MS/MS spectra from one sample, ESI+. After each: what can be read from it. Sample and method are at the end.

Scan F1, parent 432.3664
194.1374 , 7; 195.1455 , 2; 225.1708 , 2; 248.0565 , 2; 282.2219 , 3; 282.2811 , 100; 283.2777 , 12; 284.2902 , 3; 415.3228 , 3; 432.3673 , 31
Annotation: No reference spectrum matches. Formula candidates: C24H50NO5+ (score 0.54, explains 46%). If C24H50NO5+: main product ions: 282.2811 C18H36NO+, 194.1374 C8H20NO4+. tR 6.7 min.

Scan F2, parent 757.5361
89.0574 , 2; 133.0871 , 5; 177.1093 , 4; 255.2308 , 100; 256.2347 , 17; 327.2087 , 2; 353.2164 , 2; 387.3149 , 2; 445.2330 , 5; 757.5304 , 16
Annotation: Likely CCCCCCCCCCCCCC(=O)OCCOCCOCCOCCOCCOCCOCCOCCOCCOCCOCCOCCO or a close isomer (C38H76O14, [M+H]+). (p = 0.72). tR 6.8 min.
Annotated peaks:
- 133.0871 C6H13O3+
- 255.2308 C16H31O2+
- 445.2330 C18H37O12+
- 757.5304 precursor
Candidates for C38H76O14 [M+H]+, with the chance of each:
- 72% CCCCCCCCCCCCCC(=O)OCCOCCOCCOCCOCCOCCOCCOCCOCCOCCOCCOCCO
- 28% something else

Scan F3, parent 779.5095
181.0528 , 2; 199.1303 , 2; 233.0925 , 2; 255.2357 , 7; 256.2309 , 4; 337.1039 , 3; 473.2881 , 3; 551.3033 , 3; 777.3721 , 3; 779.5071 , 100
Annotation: Tentative composition C38H76NaO14+. Another ion of the same compound would help confirm this. tR 6.9 min.

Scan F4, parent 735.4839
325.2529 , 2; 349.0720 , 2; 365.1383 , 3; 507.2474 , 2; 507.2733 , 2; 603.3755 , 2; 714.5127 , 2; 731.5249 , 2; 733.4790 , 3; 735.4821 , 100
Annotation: Tentative composition C36H72NaO13+. Another ion of the same compound would help confirm this. tR 6.9 min.

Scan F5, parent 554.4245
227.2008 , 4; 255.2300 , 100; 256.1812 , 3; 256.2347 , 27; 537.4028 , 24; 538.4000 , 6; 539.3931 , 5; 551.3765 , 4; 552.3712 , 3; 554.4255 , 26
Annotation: Likely CCCCCCCCCCCCCC(=O)OCCOCCOCCOCCOCCOCCOCCO or a close isomer (C28H56O9, [M+NH4]+). Class: Fatty Acyls. (p = 0.71). tR 7.0 min.
Annotated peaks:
- 227.2008 C14H27O2+
- 255.2300 C16H31O2+
- 537.4028 C28H57O9+ (NH3 lost)
- 538.4000 C27H56NO9+ (CH4 lost)
- 554.4255 precursor
Candidates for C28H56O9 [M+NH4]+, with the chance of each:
- 71% CCCCCCCCCCCCCC(=O)OCCOCCOCCOCCOCCOCCOCCO
- 29% something else

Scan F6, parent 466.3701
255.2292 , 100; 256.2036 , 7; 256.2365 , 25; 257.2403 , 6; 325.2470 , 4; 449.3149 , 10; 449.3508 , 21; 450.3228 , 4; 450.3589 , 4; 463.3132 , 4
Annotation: [M+NH4]+ of C24H48O7; a weak lead is CCCCCCCCCCCCCC(=O)OCCOCCOCCOCCOCCO or something close to it. Class: Fatty Acyls. (p = 0.62). tR 7.0 min.
Annotated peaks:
- 255.2292 C16H31O2+
- 449.3508 C24H49O7+ (NH3 lost)
Candidates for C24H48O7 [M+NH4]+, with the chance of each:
- 62% CCCCCCCCCCCCCC(=O)OCCOCCOCCOCCOCCO
- 38% something else

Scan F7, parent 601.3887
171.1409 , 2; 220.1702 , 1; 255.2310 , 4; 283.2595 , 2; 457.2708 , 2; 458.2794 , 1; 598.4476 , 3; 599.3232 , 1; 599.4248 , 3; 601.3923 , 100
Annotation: Composition C30H58NaO10+; not identified further. Another ion of the same compound would help confirm this. tR 7.3 min.

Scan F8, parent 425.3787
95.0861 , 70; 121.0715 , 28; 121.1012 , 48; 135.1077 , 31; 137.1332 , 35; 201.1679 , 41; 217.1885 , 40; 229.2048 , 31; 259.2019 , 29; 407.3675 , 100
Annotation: Tentative composition C30H49O+. Some main peaks are unassigned, so the spectrum may be mixed. tR 7.3 min.

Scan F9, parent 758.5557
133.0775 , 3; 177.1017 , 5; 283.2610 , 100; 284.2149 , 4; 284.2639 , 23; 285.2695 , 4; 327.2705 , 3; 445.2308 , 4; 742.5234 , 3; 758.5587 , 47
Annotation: [M+NH4]+ of C38H76O13; a weak lead is CCCCCCCCCCCCCCCC(=O)OCCOCCOCCOCCOCCOCCOCCOCCOCCOCCOCCO or something close to it. (p = 0.66). tR 7.5 min.
Annotated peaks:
- 283.2610 C18H35O2+
- 758.5587 precursor
Candidates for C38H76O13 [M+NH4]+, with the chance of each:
- 66% CCCCCCCCCCCCCCCC(=O)OCCOCCOCCOCCOCCOCCOCCOCCOCCOCCOCCO
- 34% something else

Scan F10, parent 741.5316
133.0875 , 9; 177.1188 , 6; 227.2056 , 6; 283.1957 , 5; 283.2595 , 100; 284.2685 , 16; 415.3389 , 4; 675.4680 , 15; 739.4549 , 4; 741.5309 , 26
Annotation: Composition C38H77O13+; not identified further. Another ion of the same compound would help confirm this. Some main peaks are unassigned, so the spectrum may be mixed. tR 7.5 min.

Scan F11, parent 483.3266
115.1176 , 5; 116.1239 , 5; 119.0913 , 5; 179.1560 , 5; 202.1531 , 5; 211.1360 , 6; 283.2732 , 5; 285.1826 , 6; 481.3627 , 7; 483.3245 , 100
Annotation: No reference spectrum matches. Formula: undetermined. tR 8.0 min.

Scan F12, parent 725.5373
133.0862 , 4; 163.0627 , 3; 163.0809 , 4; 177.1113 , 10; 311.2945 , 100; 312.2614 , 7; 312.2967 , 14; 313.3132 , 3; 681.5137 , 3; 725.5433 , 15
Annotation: [M+H]+ of C38H76O12; a weak lead is CCCCCCCCCCCCCCCCCC(=O)OCCOCCOCCOCCOCCOCCOCCOCCOCCOCCO or something close to it. (p = 0.54). tR 8.1 min.
Annotated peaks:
- 177.1113 C8H17O4+
- 311.2945 C20H39O2+
- 725.5433 precursor
Candidates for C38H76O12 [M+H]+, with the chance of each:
- 54% CCCCCCCCCCCCCCCCCC(=O)OCCOCCOCCOCCOCCOCCOCCOCCOCCOCCO
- 46% something else

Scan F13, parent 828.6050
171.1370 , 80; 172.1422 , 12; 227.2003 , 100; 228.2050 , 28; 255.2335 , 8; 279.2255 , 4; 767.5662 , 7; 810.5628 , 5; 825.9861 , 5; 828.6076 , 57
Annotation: Likely CCCCCCCCCCCC(=O)OCCOCCOCCOCCOCCOCCOCCOCCOCCOCCOCCOC(=O)CCCCCCC or a close isomer (C42H82O14, [M+NH4]+). (p = 0.71). tR 8.1 min.
Annotated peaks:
- 171.1370 C10H19O2+
- 227.2003 C14H27O2+
- 255.2335 C16H31O2+
- 828.6076 precursor
Candidates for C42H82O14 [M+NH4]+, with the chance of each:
- 71% CCCCCCCCCCCC(=O)OCCOCCOCCOCCOCCOCCOCCOCCOCCOCCOCCOC(=O)CCCCCCC
- 29% something else

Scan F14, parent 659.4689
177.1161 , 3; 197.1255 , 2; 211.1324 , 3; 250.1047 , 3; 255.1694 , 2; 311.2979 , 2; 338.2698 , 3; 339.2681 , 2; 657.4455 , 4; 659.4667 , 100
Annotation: Tentative composition C34H68NaO10+. Another ion of the same compound would help confirm this. tR 8.2 min.

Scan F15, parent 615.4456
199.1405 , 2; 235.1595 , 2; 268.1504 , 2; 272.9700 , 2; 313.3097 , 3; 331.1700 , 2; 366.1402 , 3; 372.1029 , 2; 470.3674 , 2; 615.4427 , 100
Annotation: Composition C32H64NaO9+; not identified further. Another ion of the same compound would help confirm this. tR 8.2 min.

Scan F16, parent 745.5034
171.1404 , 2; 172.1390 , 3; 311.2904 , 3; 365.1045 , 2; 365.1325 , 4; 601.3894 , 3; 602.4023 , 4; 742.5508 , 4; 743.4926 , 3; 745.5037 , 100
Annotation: Tentative composition C38H74NaO12+. Another ion of the same compound would help confirm this. tR 8.2 min.

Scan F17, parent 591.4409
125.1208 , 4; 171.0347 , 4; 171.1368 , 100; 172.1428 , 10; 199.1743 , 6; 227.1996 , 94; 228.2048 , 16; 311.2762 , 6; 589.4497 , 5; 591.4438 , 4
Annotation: [M+H]+ of C32H62O9; a weak lead is CCCCCCCCCCCC(=O)OCCOCCOCCOCCOCCOCCOC(=O)CCCCCCC or something close to it. (p = 0.70). tR 8.3 min.
Annotated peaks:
- 171.1368 C10H19O2+
- 227.1996 C14H27O2+
- 311.2762 C23H35+
- 591.4438 precursor
Candidates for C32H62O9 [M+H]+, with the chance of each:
- 70% CCCCCCCCCCCC(=O)OCCOCCOCCOCCOCCOCCOC(=O)CCCCCCC
- 3% CCCCCCCCCCCC(=O)OCCOCCOCCOCCOCCOCCOC(=O)C(CC)CCCC
- 27% something else

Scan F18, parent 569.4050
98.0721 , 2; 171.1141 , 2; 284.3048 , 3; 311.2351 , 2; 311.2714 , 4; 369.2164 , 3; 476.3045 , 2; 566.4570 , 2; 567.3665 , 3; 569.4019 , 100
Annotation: Tentative composition C30H58NaO8+. Another ion of the same compound would help confirm this. tR 8.4 min.

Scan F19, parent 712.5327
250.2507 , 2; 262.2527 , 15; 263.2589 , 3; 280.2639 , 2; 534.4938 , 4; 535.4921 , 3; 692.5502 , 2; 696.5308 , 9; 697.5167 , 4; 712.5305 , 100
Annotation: Probably HexCer 34:3;O3, C40H73NO9, as [M+H]+. (p = 0.75). tR 8.5 min.
Annotated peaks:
- 250.2507 C17H32N+
- 262.2527 C18H32N+
- 280.2639 C18H34NO+
- 534.4938 C34H64NO3+
- 535.4921 C38H63O+
- 712.5305 precursor

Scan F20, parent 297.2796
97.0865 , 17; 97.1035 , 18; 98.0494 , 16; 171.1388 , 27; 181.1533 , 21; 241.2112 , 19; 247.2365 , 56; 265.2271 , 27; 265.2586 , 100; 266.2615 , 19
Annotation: Tentative composition C19H37O2+. Some main peaks are unassigned, so the spectrum may be mixed. tR 8.6 min.

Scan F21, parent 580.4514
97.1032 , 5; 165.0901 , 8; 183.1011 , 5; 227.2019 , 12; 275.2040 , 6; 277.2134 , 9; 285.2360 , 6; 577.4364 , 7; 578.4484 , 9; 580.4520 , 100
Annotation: Likely formula C32H63NO6 ([M+Na]+, ion C32H63NNaO6+). Another ion of the same compound would help confirm this. (p = 0.79). tR 8.6 min.
Annotated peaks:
- 227.2019 C14H27O2+
- 580.4520 precursor

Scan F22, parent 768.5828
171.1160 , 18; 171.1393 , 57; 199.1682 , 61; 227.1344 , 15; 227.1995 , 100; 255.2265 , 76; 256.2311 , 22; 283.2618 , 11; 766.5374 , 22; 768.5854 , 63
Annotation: Likely formula C40H78O12 ([M+NH4]+, ion C40H82NO12+). A better scan would help confirm this. (p = 0.82). tR 8.6 min.
Annotated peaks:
- 171.1160 C13H15+
- 171.1393 C10H19O2+
- 199.1682 C12H23O2+
- 227.1995 C14H27O2+
- 283.2618 C18H35O2+
- 768.5854 precursor
Candidates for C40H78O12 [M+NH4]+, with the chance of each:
- 18% CCCCCCCCCCCCCC(=O)OCCOCCOCCOCCOCCOCCOCCOCCOCCOC(=O)CCCCCCC (in silico)
- 82% something else

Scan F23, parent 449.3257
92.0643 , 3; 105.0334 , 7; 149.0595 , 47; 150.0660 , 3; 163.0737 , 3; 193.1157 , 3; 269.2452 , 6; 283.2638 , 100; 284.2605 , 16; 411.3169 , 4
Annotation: [M+H]+ of C27H44O5; a weak lead is 2-(2-hexadecanoyloxyethoxy)ethyl benzoate, CCCCCCCCCCCCCCCC(=O)OCCOCCOC(=O)c1ccccc1 or something close to it. Class: Benzene and substituted derivatives. (p = 0.68). tR 8.7 min.
Annotated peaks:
- 105.0334 C7H5O+
- 149.0595 C9H9O2+
- 269.2452 C17H33O2+
- 283.2638 C18H35O2+
Candidates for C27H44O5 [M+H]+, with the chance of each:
- 68% 2-(2-hexadecanoyloxyethoxy)ethyl benzoate, CCCCCCCCCCCCCCCC(=O)OCCOCCOC(=O)c1ccccc1
- 32% something else

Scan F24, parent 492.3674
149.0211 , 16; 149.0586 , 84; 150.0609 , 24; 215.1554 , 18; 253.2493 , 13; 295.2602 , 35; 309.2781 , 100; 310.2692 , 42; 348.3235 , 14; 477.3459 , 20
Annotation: Tentative composition C29H50NO5+. (p = 0.60). tR 8.8 min.
Annotated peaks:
- 149.0586 C9H9O2+
- 295.2602 C19H35O2+
- 309.2781 C20H37O2+
- 348.3235 C23H42NO+

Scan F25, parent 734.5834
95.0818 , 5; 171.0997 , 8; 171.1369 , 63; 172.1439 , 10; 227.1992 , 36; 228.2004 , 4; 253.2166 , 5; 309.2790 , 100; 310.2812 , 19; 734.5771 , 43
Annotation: Likely formula C40H76O10 ([M+NH4]+, ion C40H80NO10+). (p = 0.73). tR 9.1 min.
Annotated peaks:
- 171.0997 C9H15O3+
- 171.1369 C10H19O2+
- 227.1992 C14H27O2+
- 253.2166 C16H29O2+
- 309.2790 C20H37O2+
- 734.5771 precursor
Candidates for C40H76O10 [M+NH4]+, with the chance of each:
- 19% CCCCCCCCC=CCCCCCCCC(=O)OCCOCCOCCOCCOCCOCCOCCOC(=O)CCCCCCC (in silico)
- 81% something else

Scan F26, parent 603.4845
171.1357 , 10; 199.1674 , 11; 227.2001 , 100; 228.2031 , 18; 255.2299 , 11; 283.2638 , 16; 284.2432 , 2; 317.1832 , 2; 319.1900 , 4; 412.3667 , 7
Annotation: Tentative composition C34H67O8+. Another ion of the same compound would help confirm this. (p = 0.58). tR 9.1 min.
Annotated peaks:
- 199.1674 C12H23O2+
- 227.2001 C14H27O2+
- 255.2299 C16H31O2+
- 283.2638 C18H35O2+

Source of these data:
Source given for the study: environmental samples
Instrument: maXis
Study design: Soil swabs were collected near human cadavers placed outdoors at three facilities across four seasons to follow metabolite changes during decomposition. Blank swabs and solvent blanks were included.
Setting: temperate forest facility
Method: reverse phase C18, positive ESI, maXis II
Material: soil swab near human cadaver
Treatment: cadaver decomposition
Title: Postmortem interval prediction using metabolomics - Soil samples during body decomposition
